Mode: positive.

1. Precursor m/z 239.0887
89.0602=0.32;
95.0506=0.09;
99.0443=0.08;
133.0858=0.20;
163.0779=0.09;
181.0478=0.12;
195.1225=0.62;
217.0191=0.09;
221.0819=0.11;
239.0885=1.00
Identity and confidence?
The ion is C10H16NaO5+. A better scan would help confirm this. RT 0.7 min.

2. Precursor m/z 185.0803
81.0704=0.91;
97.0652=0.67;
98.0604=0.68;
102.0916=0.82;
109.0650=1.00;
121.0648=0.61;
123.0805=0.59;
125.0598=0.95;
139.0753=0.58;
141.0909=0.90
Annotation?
Likely formula C9H12O4 ([M+H]+, ion C9H13O4+). RT 0.7 min.
Assigned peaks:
  m/z 81.0704 C6H9+ (C3H4O4 lost)
  m/z 97.0652 C6H9O+ (C3H4O3 lost)
  m/z 109.0650 C7H9O+ (C2H4O3 lost)
  m/z 121.0648 C8H9O+ (CH2O2 + H2O lost)
  m/z 125.0598 C7H9O2+ (C2H4O2 lost)
  m/z 139.0753 C8H11O2+ (CH2O2 lost)
  m/z 141.0909 C8H13O2+ (CO2 lost)

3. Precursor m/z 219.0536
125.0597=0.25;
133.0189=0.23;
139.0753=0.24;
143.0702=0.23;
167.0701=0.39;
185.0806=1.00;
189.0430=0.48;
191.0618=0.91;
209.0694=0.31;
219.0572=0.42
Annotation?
Reads as iron adduct ion (FeC5H15N4O2+). A better scan would help confirm this. RT 0.7 min.

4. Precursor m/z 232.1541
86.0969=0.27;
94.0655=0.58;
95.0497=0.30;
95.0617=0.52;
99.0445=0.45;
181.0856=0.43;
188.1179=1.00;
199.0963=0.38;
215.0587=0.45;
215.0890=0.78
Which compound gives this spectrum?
Tentative composition C11H22NO4+. Much of the strong signal is not assigned to this ion. RT 0.7 min.

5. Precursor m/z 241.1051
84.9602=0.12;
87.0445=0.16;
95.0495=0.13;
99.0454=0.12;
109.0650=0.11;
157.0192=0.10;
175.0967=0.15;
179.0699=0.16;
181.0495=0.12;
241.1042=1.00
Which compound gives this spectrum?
Tentative composition C10H18NaO5+. This ion alone may not settle the call. RT 0.7 min.

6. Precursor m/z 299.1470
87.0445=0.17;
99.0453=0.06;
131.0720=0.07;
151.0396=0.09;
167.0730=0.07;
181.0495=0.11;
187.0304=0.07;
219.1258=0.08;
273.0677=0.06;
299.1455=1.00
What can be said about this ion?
Low-mass fragments fit 87.0445 C4H7O2+. RT 0.7 min.

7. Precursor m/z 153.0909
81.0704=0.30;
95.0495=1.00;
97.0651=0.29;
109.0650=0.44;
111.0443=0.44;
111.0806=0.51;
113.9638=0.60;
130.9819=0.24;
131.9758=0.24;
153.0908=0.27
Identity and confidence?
Likely formula C9H12O2 ([M+H]+, ion C9H13O2+). RT 0.7 min.
Assigned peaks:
  m/z 81.0704 C6H9+ (C3H4O2 lost)
  m/z 95.0495 C6H7O+ (C3H6O lost)
  m/z 97.0651 C6H9O+ (C3H4O lost)
  m/z 109.0650 C7H9O+ (C2H4O lost)
  m/z 111.0443 C6H7O2+ (C3H6 lost)
  m/z 111.0806 C7H11O+ (C2H2O lost)

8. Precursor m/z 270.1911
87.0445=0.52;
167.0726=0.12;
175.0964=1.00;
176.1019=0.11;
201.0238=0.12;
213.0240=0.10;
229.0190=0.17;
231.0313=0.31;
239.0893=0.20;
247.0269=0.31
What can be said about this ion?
Likely formula C11H24O6 ([M+NH4]+, ion C11H28NO6+). A better scan would help confirm this. RT 0.8 min.
Assigned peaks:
  m/z 87.0445 C4H7O2+ (C7H21NO4 lost)
  m/z 175.0964 C8H15O4+ (C3H13NO2 lost)

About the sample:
Listed for the study as a whole: Homo sapiens, environmental samples
Acquired on: Orbitrap (Q-Exactive)
Study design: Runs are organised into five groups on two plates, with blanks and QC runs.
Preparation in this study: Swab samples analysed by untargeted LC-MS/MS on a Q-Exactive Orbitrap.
Material: swab
